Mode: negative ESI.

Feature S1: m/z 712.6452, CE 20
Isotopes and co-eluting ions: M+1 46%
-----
[367.346]=382
[404.391]=93
[410.414]=544
[422.404]=184 (C27H52NO2-)
[423.424]=119 (C28H55O2-)
[631.607]=126 (C42H79O3- (loss of CH7NO3))
[634.623]=135
[648.649]=158
[666.637]=999 (C42H84NO4- (loss of CH2O2))
[667.653]=612
-----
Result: Ion formula probably C43H86NO6-. (p = 0.88). Observed at 368 s.

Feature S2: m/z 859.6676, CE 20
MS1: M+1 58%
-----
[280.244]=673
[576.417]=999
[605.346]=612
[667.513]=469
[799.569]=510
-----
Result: Ion formula probably C52H91O9-. A better scan would help confirm this. Observed at 368 s.

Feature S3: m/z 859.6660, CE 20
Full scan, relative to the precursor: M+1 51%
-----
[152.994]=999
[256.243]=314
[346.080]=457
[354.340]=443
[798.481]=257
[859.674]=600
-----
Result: Ion formula probably C52H91O9-. A better scan would help confirm this. Observed at 369 s.

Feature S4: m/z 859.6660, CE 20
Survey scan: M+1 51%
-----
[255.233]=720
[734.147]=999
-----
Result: Ion formula probably C52H91O9-. A better scan would help confirm this. Observed at 369 s.

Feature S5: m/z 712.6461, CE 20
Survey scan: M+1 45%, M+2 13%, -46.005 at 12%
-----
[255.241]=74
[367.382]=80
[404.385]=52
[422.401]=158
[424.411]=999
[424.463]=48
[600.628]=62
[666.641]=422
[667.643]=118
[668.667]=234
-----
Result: Ion formula probably C43H86NO6-. Observed at 369 s.

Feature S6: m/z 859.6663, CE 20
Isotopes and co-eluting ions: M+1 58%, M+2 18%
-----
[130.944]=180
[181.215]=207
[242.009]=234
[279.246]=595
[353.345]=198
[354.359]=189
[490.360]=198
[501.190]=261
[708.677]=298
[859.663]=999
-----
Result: Ion formula probably C52H91O9-. A better scan would help confirm this. Observed at 370 s.

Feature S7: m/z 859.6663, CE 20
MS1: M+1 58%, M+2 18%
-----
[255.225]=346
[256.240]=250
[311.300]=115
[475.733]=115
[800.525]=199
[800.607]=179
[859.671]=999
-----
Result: Ion formula probably C52H91O9-. A better scan would help confirm this. Observed at 370 s.

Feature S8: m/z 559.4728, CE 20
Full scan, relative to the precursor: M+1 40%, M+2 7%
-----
[287.061]=12
[473.475]=27 (C33H61O- (loss of C3H2O3))
[475.447]=52
[475.488]=11
[476.456]=18
[515.483]=344 (C35H63O2- (loss of CO2))
[516.488]=146
[517.492]=31
[541.468]=24
[559.476]=999 (C36H63O4- (precursor))
-----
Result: Ion formula probably C36H63O4-. A better scan would help confirm this. (p = 0.70). Observed at 370 s.

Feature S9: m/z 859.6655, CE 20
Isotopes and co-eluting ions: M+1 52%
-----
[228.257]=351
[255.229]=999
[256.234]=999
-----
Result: Ion formula probably C52H91O9-. A better scan would help confirm this. Observed at 370 s.

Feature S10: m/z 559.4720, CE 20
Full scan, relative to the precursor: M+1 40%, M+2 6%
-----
[131.834]=12
[473.463]=13
[475.459]=14
[476.442]=33
[515.487]=212 (C35H63O2- (loss of CO2))
[515.542]=24
[516.474]=87
[517.498]=27
[556.882]=17
[559.470]=999 (C36H63O4- (precursor))
-----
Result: Ion formula probably C36H63O4-. A better scan would help confirm this. (p = 0.70). Observed at 371 s.

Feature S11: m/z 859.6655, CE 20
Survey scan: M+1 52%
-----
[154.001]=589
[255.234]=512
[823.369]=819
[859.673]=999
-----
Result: Ion formula probably C52H91O9-. A better scan would help confirm this. Observed at 371 s.

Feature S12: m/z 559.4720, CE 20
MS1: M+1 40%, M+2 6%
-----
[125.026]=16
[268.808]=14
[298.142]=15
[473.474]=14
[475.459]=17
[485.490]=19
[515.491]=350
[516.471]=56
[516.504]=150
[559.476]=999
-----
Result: Ion formula probably C36H63O4-. A better scan would help confirm this. Observed at 371 s.

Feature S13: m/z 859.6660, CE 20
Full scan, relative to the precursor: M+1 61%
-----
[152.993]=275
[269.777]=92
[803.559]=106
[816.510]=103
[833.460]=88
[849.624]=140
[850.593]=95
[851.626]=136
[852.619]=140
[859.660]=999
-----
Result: Ion formula probably C52H91O9-. A better scan would help confirm this. Observed at 371 s.

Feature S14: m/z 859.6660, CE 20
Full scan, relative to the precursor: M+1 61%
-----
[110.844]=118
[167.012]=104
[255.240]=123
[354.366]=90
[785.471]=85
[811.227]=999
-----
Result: Ion formula probably C52H91O9-. A better scan would help confirm this. Much of the strong signal is not assigned to this ion. Observed at 371 s.

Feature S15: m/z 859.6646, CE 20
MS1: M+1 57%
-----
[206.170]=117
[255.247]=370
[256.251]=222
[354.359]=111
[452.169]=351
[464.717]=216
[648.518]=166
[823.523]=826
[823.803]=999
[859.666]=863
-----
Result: Ion formula probably C52H91O9-. A better scan would help confirm this. Much of the strong signal is not assigned to this ion. Observed at 372 s.

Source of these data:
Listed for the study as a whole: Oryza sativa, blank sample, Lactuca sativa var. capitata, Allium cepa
MS platform: Waters Xevo G2 Q-Tof
Run details: tissue: leaf, stem; growth med: soil (promix and vermiculite); organism: Allium tuberosum
Title: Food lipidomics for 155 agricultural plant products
